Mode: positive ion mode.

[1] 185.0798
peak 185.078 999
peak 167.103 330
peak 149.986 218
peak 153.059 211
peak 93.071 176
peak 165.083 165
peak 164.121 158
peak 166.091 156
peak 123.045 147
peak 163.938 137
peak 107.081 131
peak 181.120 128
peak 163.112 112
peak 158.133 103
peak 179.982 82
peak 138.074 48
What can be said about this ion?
Low-mass fragments fit 107.081 C3H11N2O2+, 93.071 C7H9+. Formula: undetermined. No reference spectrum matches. It comes off at 111 s.

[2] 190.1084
peak 144.102 999 "C7H14NO2+ (CH2O2 lost)"
peak 190.109 997 "C8H16NO4+ precursor"
peak 172.094 152
peak 156.080 137
peak 175.093 128
peak 130.127 126
peak 167.975 121
peak 171.101 121
peak 144.003 112
peak 145.104 38
peak 173.081 34
Annotation?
Composition C8H16NO4+; not identified further. Likely class: Carboxylic acids and derivatives. A better scan would help confirm this. Confidence 0.95. It comes off at 112 s.

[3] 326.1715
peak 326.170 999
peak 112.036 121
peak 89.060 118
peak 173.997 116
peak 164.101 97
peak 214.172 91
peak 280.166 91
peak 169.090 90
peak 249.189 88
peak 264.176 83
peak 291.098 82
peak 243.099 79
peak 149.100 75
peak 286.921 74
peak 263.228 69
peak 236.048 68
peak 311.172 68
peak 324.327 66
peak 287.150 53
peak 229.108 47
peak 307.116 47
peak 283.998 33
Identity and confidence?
Losses from the precursor: CH2O2 to 280.166. Low-mass fragments fit 89.060 C4H9O2+. Often a marker: 89.060 (polyethylene glycol unit); isomers are possible. Formula: undetermined. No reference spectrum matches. It comes off at 112 s.

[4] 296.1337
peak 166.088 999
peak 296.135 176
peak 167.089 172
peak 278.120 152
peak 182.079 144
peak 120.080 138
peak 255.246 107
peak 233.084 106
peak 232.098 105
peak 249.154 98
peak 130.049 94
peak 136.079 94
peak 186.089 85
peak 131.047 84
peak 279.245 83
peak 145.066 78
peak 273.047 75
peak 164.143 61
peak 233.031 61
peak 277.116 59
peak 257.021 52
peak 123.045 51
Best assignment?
Ranked ion formulas (unconfirmed): C11H22NO8+ (score 0.81, explains 42%). The first would be C11H21NO8 as [M+H]+. Assuming C11H22NO8+: fragments: 166.088 C9H12NO2+, 145.066 C10H9O+, 130.049 C5H8NO3+, 123.045 C7H7O2+, 120.080 C8H10N+. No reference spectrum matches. It comes off at 113 s.

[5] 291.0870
peak 291.088 999 "C15H15O6+ precursor"
peak 139.040 628 "C7H7O3+"
peak 165.054 258 "C9H9O3+"
peak 123.045 191 "C7H7O2+"
peak 207.065 140 "C11H11O4+ (C4H4O2 lost)"
peak 151.040 129 "C8H7O3+"
peak 249.068 124
peak 147.048 110
peak 176.056 104
peak 186.111 95
peak 101.059 94 "C5H9O2+"
peak 119.050 93 "C8H7O+"
peak 111.042 84
peak 99.080 81
peak 139.113 75
peak 179.974 74
peak 188.074 71
peak 215.145 63
peak 276.280 62
peak 143.049 60 "C10H7O+"
peak 272.156 57
peak 227.069 54 "C14H11O3+ (CH2O2 + H2O lost)"
Annotation?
[M+H]+ of C15H14O6; a weak lead is epicatechin, Oc1cc(O)c2c(c1)OC(c1ccc(O)c(O)c1)C(O)C2 or something close to it. Likely class: Flavonoids. Confidence 0.55. It comes off at 113 s.
Ranked candidates for C15H14O6 [M+H]+: epicatechin, Oc1cc(O)c2c(c1)OC(c1ccc(O)c(O)c1)C(O)C2: 0.10; O=C1C=CC(C2Oc3cc(O)cc(O)c3CC2O)CC1=O: 0.05; 3`,4,4`,5,7-Pentahydroxyflavan, Oc1cc(O)c2c(c1)OC(c1ccc(O)c(O)c1)CC2O: 0.04; other: 0.81

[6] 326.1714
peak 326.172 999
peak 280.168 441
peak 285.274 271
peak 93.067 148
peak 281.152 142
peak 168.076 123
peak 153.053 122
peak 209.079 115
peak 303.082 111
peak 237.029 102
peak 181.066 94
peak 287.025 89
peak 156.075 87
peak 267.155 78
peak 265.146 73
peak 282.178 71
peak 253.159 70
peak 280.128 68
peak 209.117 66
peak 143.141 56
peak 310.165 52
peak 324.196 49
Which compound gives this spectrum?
Losses from the precursor: CH3NO to 281.152, CH2O2 to 280.168. Formula: undetermined. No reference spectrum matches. It comes off at 114 s.

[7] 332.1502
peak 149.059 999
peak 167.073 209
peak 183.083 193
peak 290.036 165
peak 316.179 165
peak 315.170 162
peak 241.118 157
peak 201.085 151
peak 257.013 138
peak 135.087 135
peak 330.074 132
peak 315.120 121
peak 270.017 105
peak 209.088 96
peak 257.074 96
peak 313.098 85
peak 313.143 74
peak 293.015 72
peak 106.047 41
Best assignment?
Composition C18H22NO5+; not identified further. A better scan would help confirm this. It comes off at 114 s.

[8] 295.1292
peak 295.129 999 "C14H19N2O5+ precursor"
peak 166.086 881 "C9H12NO2+"
peak 120.083 202
peak 167.091 168
peak 278.106 128
peak 136.077 113 "C8H10NO+"
peak 149.060 83 "C9H9O2+"
peak 232.090 77
peak 177.162 62
peak 279.156 58
peak 186.091 57 "C12H12NO+"
peak 138.101 52
peak 84.042 52
peak 109.101 47 "C8H13+"
peak 86.095 46
peak 226.023 46
peak 206.099 44
peak 131.050 42 "C9H7O+"
peak 209.075 42
peak 101.062 41
peak 153.126 41 "C10H17O+"
peak 255.234 41
Which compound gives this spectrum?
Tentatively Glutamylphenylalanine, NC(CCC(=O)NC(Cc1ccccc1)C(=O)O)C(=O)O (C14H18N2O5, [M+H]+). Likely class: Carboxylic acids and derivatives. Confidence 0.61. It comes off at 115 s.
Ranked candidates for C14H18N2O5 [M+H]+: Glutamylphenylalanine, NC(CCC(=O)NC(Cc1ccccc1)C(=O)O)C(=O)O: 0.61; other: 0.39

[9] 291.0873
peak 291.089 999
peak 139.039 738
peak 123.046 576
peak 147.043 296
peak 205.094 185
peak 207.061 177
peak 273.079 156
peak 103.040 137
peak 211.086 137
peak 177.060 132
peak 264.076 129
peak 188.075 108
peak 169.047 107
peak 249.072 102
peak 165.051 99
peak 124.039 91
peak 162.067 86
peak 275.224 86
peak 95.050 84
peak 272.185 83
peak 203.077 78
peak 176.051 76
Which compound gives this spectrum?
Likely formula C15H14O6 ([M+H]+, ion C15H15O6+). It comes off at 115 s.

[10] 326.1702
peak 326.171 999 "C15H24N3O5+ precursor"
peak 280.166 519 "C14H22N3O3+ (CH2O2 lost)"
peak 165.102 101 "C9H13N2O+"
peak 109.073 98
peak 273.151 84
peak 181.085 79 "C10H13O3+"
peak 166.088 69 "C9H12NO2+"
peak 165.134 64
peak 308.958 63
peak 139.113 60 "C9H15O+"
peak 309.143 60 "C15H21N2O5+ (NH3 lost)"
peak 162.023 58
peak 311.131 56
peak 136.086 55 "C7H10N3+"
peak 215.006 55
peak 235.990 53
peak 267.263 50
peak 303.072 44
peak 231.126 42
peak 212.012 40
peak 253.157 38 "C13H21N2O3+ (C2H3NO2 lost)"
peak 247.069 33
Identity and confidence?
Likely formula C15H23N3O5 ([M+H]+, ion C15H24N3O5+). Likely class: Carboxylic acids and derivatives. A better scan would help confirm this. Confidence 0.76. It comes off at 115 s.
Ranked candidates for C15H23N3O5 [M+H]+: O=C(O)CCCCCCCC(=O)NC(Cc1cnc[nH]1)C(=O)O (in silico): 0.14; other: 0.86

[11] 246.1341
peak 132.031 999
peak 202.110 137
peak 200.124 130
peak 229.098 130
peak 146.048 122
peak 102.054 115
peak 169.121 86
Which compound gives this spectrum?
Best ion formula, uncertain: C11H20NO5+. A better scan would help confirm this. Some main peaks are unassigned, so the spectrum may be mixed. It comes off at 115 s.

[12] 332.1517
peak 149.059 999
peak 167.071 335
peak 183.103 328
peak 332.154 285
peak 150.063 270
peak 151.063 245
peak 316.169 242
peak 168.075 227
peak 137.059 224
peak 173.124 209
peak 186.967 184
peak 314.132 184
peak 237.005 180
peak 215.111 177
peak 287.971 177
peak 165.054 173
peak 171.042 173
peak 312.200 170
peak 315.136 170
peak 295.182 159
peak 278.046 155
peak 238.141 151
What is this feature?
Composition C18H22NO5+; not identified further. A better scan would help confirm this. It comes off at 115 s.

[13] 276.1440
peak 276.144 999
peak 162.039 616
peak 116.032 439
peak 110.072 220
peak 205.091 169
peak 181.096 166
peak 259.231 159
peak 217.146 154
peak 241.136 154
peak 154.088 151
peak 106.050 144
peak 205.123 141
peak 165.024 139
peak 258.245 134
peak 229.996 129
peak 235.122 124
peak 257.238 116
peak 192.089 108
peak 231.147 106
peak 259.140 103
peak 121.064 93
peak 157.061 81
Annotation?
Low-mass fragments fit 154.088 C8H12NO2+, 106.050 C3H8NO3+. Formula: undetermined. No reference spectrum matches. It comes off at 115 s.

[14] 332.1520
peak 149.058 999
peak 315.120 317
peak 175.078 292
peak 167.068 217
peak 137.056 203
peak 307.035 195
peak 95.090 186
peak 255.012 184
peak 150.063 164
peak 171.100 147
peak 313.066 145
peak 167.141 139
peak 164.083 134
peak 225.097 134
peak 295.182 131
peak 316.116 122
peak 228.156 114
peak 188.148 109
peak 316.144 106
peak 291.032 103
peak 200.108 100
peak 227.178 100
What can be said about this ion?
Best ion formula, uncertain: C15H26NO5S+. It comes off at 117 s.

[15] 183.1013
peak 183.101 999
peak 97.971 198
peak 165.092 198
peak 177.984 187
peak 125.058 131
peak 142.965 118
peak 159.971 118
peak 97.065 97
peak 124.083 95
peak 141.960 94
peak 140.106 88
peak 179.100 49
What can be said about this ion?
Best ion formula, uncertain: C10H15O3+. It comes off at 118 s.

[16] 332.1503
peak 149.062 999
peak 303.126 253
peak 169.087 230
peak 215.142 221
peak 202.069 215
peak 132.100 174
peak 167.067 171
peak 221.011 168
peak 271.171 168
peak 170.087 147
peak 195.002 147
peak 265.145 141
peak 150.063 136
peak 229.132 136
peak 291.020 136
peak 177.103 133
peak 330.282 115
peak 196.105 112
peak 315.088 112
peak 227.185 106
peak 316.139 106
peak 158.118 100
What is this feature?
Composition C18H22NO5+; not identified further. A better scan would help confirm this. Some main peaks are unassigned, so the spectrum may be mixed. It comes off at 118 s.

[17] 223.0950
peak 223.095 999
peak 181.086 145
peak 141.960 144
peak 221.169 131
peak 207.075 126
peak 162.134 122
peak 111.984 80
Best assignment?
Best ion formula, uncertain: C12H15O4+. A better scan would help confirm this. It comes off at 119 s.

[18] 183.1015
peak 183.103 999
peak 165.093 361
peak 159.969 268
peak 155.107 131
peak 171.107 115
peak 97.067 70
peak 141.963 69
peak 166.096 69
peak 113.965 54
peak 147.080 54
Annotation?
Likely formula C10H14O3 ([M+H]+, ion C10H15O3+). It comes off at 119 s.

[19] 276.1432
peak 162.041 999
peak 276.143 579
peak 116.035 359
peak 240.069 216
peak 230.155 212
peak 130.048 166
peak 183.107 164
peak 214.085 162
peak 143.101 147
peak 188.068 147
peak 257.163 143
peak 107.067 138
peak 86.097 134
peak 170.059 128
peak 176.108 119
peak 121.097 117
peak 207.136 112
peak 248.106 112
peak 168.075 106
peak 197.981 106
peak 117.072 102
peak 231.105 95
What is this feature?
Best ion formula, uncertain: C12H22NO6+. This spectrum alone may not be enough to confirm it. Some main peaks are unassigned, so the spectrum may be mixed. It comes off at 119 s.

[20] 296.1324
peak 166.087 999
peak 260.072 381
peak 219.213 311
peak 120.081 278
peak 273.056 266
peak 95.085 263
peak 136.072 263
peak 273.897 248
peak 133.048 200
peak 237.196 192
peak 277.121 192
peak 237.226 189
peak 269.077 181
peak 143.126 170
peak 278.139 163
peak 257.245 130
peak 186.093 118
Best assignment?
Best ion formula, uncertain: C15H22NO3S+. A better scan would help confirm this. It comes off at 119 s.

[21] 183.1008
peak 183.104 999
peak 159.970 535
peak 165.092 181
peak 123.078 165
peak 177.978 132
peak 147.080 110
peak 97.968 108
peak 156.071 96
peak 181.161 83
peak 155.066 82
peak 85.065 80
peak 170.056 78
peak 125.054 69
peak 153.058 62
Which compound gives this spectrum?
Likely formula C10H14O3 ([M+H]+, ion C10H15O3+). It comes off at 120 s.

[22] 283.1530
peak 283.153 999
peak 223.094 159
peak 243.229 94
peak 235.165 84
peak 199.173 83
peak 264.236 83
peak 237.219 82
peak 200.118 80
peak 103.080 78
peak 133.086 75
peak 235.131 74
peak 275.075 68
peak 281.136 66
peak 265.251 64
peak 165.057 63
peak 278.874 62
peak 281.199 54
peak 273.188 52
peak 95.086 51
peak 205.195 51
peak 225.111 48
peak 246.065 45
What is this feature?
Best ion formula, uncertain: C15H23O5+. A better scan would help confirm this. It comes off at 121 s.

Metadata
Organism: Homo sapiens
Mass spectrometer: maXis
Preparation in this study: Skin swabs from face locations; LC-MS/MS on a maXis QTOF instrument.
Run details: treatment: Colgate facial cleanser; time: day 1, 0 hours after first use; material: facial skin swab
Study: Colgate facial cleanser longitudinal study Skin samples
